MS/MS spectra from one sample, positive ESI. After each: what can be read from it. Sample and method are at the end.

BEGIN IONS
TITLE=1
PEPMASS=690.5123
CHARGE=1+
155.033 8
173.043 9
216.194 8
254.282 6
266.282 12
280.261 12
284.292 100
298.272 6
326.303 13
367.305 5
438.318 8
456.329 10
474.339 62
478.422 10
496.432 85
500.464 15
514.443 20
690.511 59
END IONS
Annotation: Small ions: 173.043 C7H9O5+, 155.033 C7H7O4+. Formula candidates: C37H72NO10+, score 0.11. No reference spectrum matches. Eluted at 10.1 min.

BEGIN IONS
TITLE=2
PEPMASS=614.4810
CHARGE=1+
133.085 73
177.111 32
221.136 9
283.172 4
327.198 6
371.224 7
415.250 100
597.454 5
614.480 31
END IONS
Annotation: Likely formula C31H64O10 ([M+NH4]+, ion C31H68NO10+). Eluted at 10.7 min.
Peak formulas, by exact mass: 133.085: C6H13O3+; 177.111: C8H17O4+; 221.136: C10H21O5+; 283.172: C12H27O7+; 327.198: C14H31O8+; 371.224: C16H35O9+; 415.250: C18H39O10+; 597.454: C31H65O10+; 614.480: C31H68NO10+ (precursor)
Chance of each structure for C31H64O10 [M+NH4]+: CCCCCCCCCCCCCOCCOCCOCCOCCOCCOCCOCCOCCOCCO 5%; CCCCCCCC(CCCCC)OCCOCCOCCOCCOCCOCCOCCOCCOCCO 5%; CCCCCCCCCCCC(C)OCCOCCOCCOCCOCCOCCOCCOCCOCCO (in silico) 3%; none of these 87%

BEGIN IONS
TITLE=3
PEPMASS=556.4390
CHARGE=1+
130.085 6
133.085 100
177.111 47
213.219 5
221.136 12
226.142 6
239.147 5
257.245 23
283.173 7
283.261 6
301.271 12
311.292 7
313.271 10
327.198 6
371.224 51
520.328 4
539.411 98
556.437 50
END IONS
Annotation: [M+NH4]+ of C28H58O9; a weak lead is Octaethylene glycol monododecyl ether, CCCCCCCCCCCCOCCOCCOCCOCCOCCOCCOCCOCCO or something close to it. Likely class: Organooxygen compounds. Eluted at 10.4 min.
Peak formulas, by exact mass: 133.085: C6H13O3+; 177.111: C8H17O4+; 213.219: C14H29O+; 221.136: C10H21O5+; 226.142: C12H20NO3+; 239.147: C10H23O6+; 257.245: C16H33O2+; 283.173: C12H27O7+; 283.261: C18H35O2+; 301.271: C18H37O3+; 327.198: C14H31O8+; 371.224: C16H35O9+; 539.411: C28H59O9+; 556.437: C28H62NO9+ (precursor)
Chance of each structure for C28H58O9 [M+NH4]+: Octaethylene glycol monododecyl ether, CCCCCCCCCCCCOCCOCCOCCOCCOCCOCCOCCOCCO 56%; none of these 44%

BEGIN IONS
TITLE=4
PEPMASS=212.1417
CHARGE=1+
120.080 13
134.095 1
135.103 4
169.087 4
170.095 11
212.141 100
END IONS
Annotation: [M+H]+ of C15H17N; best candidate, uncertain: N-phenyl-4-propan-2-ylaniline, CC(C)c1ccc(Nc2ccccc2)cc1. Likely class: Benzene and substituted derivatives. Eluted at 9.9 min.
Peak formulas, by exact mass: 120.080: C8H10N+; 134.095: C9H12N+; 135.103: C9H13N+•; 169.087: C12H11N+•; 170.095: C12H12N+; 212.141: C15H18N+ (precursor)
Chance of each structure for C15H17N [M+H]+: N-phenyl-4-propan-2-ylaniline, CC(C)c1ccc(Nc2ccccc2)cc1 56%; none of these 44%

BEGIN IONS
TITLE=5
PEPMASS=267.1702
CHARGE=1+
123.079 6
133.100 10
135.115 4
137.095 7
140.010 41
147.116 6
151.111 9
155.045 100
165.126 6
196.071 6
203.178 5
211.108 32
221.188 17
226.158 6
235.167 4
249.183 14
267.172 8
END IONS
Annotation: Best ion formula, uncertain: C12H28O4P+. This spectrum alone may not be enough to confirm it. Eluted at 9.4 min.
Peak formulas, by exact mass: 123.079: C8H11O+; 133.100: C10H13+; 135.115: C10H15+; 137.095: C9H13O+; 147.116: C11H15+; 151.111: C10H15O+; 155.045: C4H12O4P+; 165.126: C11H17O+; 211.108: C8H20O4P+; 267.172: C12H28O4P+ (precursor)

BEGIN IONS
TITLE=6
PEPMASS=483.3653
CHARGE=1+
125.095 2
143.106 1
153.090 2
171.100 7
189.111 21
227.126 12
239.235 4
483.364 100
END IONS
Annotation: Best ion formula, uncertain: C28H51O6+. This ion alone may not settle the call. Eluted at 10.6 min.
Peak formulas, by exact mass: 125.095: C8H13O+; 143.106: C8H15O2+; 153.090: C9H13O2+; 171.100: C9H15O3+; 189.111: C9H17O4+; 227.126: C12H19O4+; 239.235: C16H31O+; 483.364: C28H51O6+ (precursor)

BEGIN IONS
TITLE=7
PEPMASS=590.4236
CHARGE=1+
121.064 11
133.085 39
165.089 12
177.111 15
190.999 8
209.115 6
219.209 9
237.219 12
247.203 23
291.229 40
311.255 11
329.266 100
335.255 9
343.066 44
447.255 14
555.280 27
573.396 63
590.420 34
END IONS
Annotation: [M+NH4]+ of C31H56O9; a weak lead is CCCCCCCCCc1ccc(OCCOCCOCCOCCOCCOCCOCCOCCO)cc1 or something close to it. Eluted at 10.1 min.
Peak formulas, by exact mass: 121.064: C8H9O+; 165.089: C10H13O2+; 209.115: C12H17O3+; 219.209: C16H27+; 237.219: C16H29O+; 247.203: C17H27O+; 291.229: C19H31O2+; 311.255: C19H35O3+; 329.266: C19H37O4+; 447.255: C22H39O9+; 573.396: C31H57O9+; 590.420: C31H60NO9+ (precursor)
Chance of each structure for C31H56O9 [M+NH4]+: CCCCCCCCCc1ccc(OCCOCCOCCOCCOCCOCCOCCOCCO)cc1 23%; none of these 77%

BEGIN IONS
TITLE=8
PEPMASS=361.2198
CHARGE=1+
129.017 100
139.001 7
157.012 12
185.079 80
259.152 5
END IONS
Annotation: Likely Tributyl citrate, CCCCOC(=O)CC(O)(CC(=O)OCCCC)C(=O)OCCCC (C18H32O7, [M+H]+). Likely class: Carboxylic acids and derivatives. Eluted at 9.8 min.
Peak formulas, by exact mass: 129.017: C5H5O4+; 157.012: C6H5O5+; 185.079: C9H13O4+; 259.152: C13H23O5+
Chance of each structure for C18H32O7 [M+H]+: Tributyl citrate, CCCCOC(=O)CC(O)(CC(=O)OCCCC)C(=O)OCCCC 82%; tris(2-methylpropyl) 2-hydroxypropane-1,2,3-tricarboxylate, CC(C)COC(=O)CC(O)(CC(=O)OCC(C)C)C(=O)OCC(C)C 5%; none of these 13%

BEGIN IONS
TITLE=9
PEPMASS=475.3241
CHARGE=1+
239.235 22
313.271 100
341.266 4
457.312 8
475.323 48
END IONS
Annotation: Mass differences fit C6H10O5 to 313.271. Formula candidates: C25H47O8+, score 0.83; C26H43N4O4+, score 0.15. The first would be C25H46O8 as [M+H]+. Assuming C25H47O8+: fragment formulas: 457.312 C25H45O7+, 341.266 C20H37O4+, 313.271 C19H37O3+, 239.235 C16H31O+. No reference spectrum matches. Eluted at 10.2 min.

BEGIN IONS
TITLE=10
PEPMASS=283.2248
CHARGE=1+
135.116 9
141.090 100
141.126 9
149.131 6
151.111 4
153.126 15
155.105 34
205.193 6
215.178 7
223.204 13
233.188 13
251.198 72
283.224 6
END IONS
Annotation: Tentatively the lipid FA 16:2;O methyl ester (C17H30O3, [M+H]+). Eluted at 10.1 min.
Peak formulas, by exact mass: 135.116: C10H15+; 141.090: C8H13O2+; 141.126: C9H17O+; 149.131: C11H17+; 151.111: C10H15O+; 153.126: C10H17O+; 155.105: C9H15O2+; 205.193: C15H25+; 215.178: C16H23+; 223.204: C15H27O+; 233.188: C16H25O+; 251.198: C16H27O2+; 283.224: C17H31O3+ (precursor)

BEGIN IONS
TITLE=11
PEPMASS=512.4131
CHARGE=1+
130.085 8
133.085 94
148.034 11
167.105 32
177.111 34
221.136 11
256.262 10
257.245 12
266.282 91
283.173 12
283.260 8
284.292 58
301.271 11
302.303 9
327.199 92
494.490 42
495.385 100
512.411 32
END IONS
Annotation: Best ion formula, uncertain: C26H58NO8+. Likely class: Organooxygen compounds. Eluted at 10.5 min.
Peak formulas, by exact mass: 133.085: C6H13O3+; 167.105: C10H15O2+; 177.111: C8H17O4+; 221.136: C10H21O5+; 256.262: C16H34NO+; 257.245: C16H33O2+; 266.282: C18H36N+; 283.173: C12H27O7+; 302.303: C18H40NO2+; 327.199: C14H31O8+; 495.385: C26H55O8+; 512.411: C26H58NO8+ (precursor)

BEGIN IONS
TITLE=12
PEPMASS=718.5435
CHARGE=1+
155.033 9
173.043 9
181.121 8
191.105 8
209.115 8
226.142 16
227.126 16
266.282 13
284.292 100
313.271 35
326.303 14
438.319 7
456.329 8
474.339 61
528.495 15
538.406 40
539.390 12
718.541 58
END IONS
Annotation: Small ions: 173.043 C7H9O5+, 155.033 C7H7O4+. Formula: undetermined. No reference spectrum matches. Eluted at 10.4 min.

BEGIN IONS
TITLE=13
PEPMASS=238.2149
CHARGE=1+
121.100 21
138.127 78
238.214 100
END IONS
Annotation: Likely formula C15H27NO ([M+H]+, ion C15H28NO+). Eluted at 10.0 min.
Peak formulas, by exact mass: 121.100: C9H13+; 138.127: C9H16N+; 238.214: C15H28NO+ (precursor)

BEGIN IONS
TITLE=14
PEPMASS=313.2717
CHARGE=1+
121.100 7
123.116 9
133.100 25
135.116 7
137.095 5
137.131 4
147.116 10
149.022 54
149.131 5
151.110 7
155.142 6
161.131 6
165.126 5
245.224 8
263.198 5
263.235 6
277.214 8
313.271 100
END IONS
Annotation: Best ion formula, uncertain: C19H37O3+. Eluted at 9.8 min.
Peak formulas, by exact mass: 121.100: C9H13+; 123.116: C9H15+; 133.100: C10H13+; 135.116: C10H15+; 137.095: C9H13O+; 137.131: C10H17+; 147.116: C11H15+; 149.131: C11H17+; 151.110: C10H15O+; 155.142: C10H19O+; 161.131: C12H17+; 165.126: C11H17O+; 245.224: C18H29+; 263.235: C18H31O+; 313.271: C19H37O3+ (precursor)

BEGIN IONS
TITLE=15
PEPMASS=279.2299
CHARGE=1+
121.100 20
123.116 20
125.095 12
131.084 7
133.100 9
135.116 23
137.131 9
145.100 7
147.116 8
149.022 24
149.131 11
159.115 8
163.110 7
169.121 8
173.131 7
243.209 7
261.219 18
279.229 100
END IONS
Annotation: The ion is C18H31O2+. Eluted at 10.6 min.
Peak formulas, by exact mass: 121.100: C9H13+; 123.116: C9H15+; 125.095: C8H13O+; 131.084: C10H11+; 133.100: C10H13+; 135.116: C10H15+; 137.131: C10H17+; 145.100: C11H13+; 147.116: C11H15+; 149.131: C11H17+; 163.110: C11H15O+; 169.121: C10H17O2+; 243.209: C18H27+; 261.219: C18H29O+; 279.229: C18H31O2+ (precursor)

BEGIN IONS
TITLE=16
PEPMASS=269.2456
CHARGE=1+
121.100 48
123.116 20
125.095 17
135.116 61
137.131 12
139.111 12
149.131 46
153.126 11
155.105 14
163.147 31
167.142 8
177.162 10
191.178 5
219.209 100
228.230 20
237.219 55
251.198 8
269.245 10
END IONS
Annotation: Tentatively the lipid FA 16:1 methyl ester (C17H32O2, [M+H]+). Eluted at 10.4 min.
Peak formulas, by exact mass: 121.100: C9H13+; 123.116: C9H15+; 125.095: C8H13O+; 135.116: C10H15+; 137.131: C10H17+; 139.111: C9H15O+; 153.126: C10H17O+; 155.105: C9H15O2+; 167.142: C11H19O+; 191.178: C14H23+; 219.209: C16H27+; 237.219: C16H29O+; 269.245: C17H33O2+ (precursor)

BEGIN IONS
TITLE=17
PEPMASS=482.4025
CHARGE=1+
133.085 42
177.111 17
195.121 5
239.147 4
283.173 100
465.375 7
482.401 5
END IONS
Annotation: Likely formula C25H52O7 ([M+NH4]+, ion C25H56NO7+). Eluted at 10.7 min.
Peak formulas, by exact mass: 195.121: C8H19O5+; 239.147: C10H23O6+; 283.173: C12H27O7+; 465.375: C25H53O7+; 482.401: C25H56NO7+ (precursor)
Chance of each structure for C25H52O7 [M+NH4]+: CCCCCCCCCCCCCOCCOCCOCCOCCOCCOCCO 24%; CCCCCCCCCCCC(C)OCCOCCOCCOCCOCCOCCO (in silico) 8%; none of these 68%

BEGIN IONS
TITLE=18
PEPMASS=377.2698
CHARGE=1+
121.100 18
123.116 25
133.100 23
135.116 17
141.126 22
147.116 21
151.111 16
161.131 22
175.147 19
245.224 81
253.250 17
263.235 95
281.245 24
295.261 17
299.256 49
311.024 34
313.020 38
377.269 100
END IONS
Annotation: Formula candidates: C20H41O4S+, score 0.54. The first would be C20H40O4S as [M+H]+. Assuming C20H41O4S+: peaks explained: 299.256 C18H35O3+, 295.261 C19H35O2+, 281.245 C18H33O2+, 263.235 C18H31O+, 253.250 C17H33O+, 245.224 C18H29+, 175.147 C13H19+, 161.131 C12H17+, 151.111 C10H15O+, 147.116 C11H15+, 141.126 C9H17O+, 135.116 C10H15+, 133.100 C10H13+, 123.116 C9H15+, 121.100 C9H13+. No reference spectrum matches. Eluted at 9.6 min.

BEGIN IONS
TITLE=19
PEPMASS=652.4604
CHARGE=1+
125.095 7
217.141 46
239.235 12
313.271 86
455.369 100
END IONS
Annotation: Small ions: 125.095 C8H13O+. Formula: undetermined. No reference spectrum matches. Eluted at 10.7 min.

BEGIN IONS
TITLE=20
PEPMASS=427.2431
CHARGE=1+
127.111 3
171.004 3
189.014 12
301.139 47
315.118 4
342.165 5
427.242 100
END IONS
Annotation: Likely formula C24H36O5 ([M+Na]+, ion C24H36NaO5+). Eluted at 10.7 min.
Peak formulas, by exact mass: 127.111: C8H15O+; 189.014: C8H6NaO4+; 301.139: C16H22NaO4+; 315.118: C16H20NaO5+; 427.242: C24H36NaO5+ (precursor)
Chance of each structure for C24H36O5 [M+Na]+: 2-O-octanoyl 1-O-octyl benzene-1,2-dicarboxylate, CCCCCCCCOC(=O)c1ccccc1C(=O)OC(=O)CCCCCCC 11%; CCCCC(CC)COC(=O)c1ccccc1C(=O)OCC(CC)CCC(C)=O (in silico) 6%; none of these 83%

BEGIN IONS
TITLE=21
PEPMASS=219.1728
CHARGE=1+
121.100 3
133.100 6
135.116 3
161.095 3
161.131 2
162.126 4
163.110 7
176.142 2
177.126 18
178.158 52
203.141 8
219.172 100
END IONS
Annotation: Likely formula C15H22O ([M+H]+, ion C15H23O+). Eluted at 9.8 min.

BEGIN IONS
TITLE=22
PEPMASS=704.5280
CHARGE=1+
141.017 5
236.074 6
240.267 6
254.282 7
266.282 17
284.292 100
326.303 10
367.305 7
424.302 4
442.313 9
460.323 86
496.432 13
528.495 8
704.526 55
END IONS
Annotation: [M+H]+ of C38H73NO10; a weak lead is Alpha-Galactouronosylceramide II, CCCCCCCCCCCCCCCC(O)C(COC1OC(C(=O)O)C(O)C(O)C1O)NC(=O)C(O)CCCCCCCCCCCC or something close to it. Eluted at 10.4 min.
Peak formulas, by exact mass: 141.017: C6H5O4+; 236.074: C8H14NO7+; 240.267: C16H34N+; 254.282: C17H36N+; 266.282: C18H36N+; 284.292: C18H38NO+; 326.303: C20H40NO2+; 442.313: C24H44NO6+; 460.323: C24H46NO7+; 496.432: C30H58NO4+; 528.495: C32H66NO4+; 704.526: C38H74NO10+ (precursor)
Chance of each structure for C38H73NO10 [M+H]+: Alpha-Galactouronosylceramide II, CCCCCCCCCCCCCCCC(O)C(COC1OC(C(=O)O)C(O)C(O)C1O)NC(=O)C(O)CCCCCCCCCCCC 66%; none of these 34%

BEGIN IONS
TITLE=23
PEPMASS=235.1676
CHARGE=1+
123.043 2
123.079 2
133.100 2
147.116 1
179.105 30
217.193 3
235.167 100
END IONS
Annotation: Likely 3,5-Ditert-butyl-4-hydroxybenzaldehyde, CC(C)(C)c1cc(C=O)cc(C(C)(C)C)c1O or a close isomer (C15H22O2, [M+H]+). Eluted at 9.4 min.
Peak formulas, by exact mass: 123.043: C7H7O2+; 123.079: C8H11O+; 133.100: C10H13+; 147.116: C11H15+; 179.105: C11H15O2+; 235.167: C15H23O2+ (precursor)
Chance of each structure for C15H22O2 [M+H]+: 3,5-Ditert-butyl-4-hydroxybenzaldehyde, CC(C)(C)c1cc(C=O)cc(C(C)(C)C)c1O 44%; 3,5-Di-tert-butylsalicylaldehyde, CC(C)(C)c1cc(C=O)c(O)c(C(C)(C)C)c1 5%; none of these 51%

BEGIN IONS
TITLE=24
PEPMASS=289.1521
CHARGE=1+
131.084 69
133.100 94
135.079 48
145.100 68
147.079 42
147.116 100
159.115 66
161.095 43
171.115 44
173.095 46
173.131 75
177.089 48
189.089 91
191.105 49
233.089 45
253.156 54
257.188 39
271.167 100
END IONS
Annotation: Best ion formula, uncertain: C12H27NaO4P+. This spectrum alone may not be enough to confirm it. Eluted at 9.4 min.

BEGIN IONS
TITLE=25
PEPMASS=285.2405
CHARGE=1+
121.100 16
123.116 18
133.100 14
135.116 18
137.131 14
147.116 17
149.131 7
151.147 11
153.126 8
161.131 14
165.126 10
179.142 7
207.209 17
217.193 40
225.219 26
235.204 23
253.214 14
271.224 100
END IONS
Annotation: Likely formula C17H32O3 ([M+H]+, ion C17H33O3+). Eluted at 10.4 min.
Peak formulas, by exact mass: 121.100: C9H13+; 123.116: C9H15+; 133.100: C10H13+; 135.116: C10H15+; 137.131: C10H17+; 147.116: C11H15+; 149.131: C11H17+; 151.147: C11H19+; 153.126: C10H17O+; 207.209: C15H27+; 217.193: C16H25+; 225.219: C15H29O+; 235.204: C16H27O+; 253.214: C16H29O2+; 271.224: C16H31O3+

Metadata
Listed for the study as a whole: Synechococcus, environmental samples
Mass spectrometer: Orbitrap Fusion
Study design: Interlaboratory comparison of LC-MS analysis of marine dissolved organic matter and algal extracts. Samples include an algal extract, a marine DOM sample and dilutions of the algal extract in the marine DOM matrix, measured in positive mode.
Preparation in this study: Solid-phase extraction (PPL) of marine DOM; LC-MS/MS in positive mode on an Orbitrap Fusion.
Material: algal extract
Method: positive mode MS2, Orbitrap Fusion
Study: DOM Interlab-LCMS 2021 - lab20
Tags: DOM, Inter-Lab study
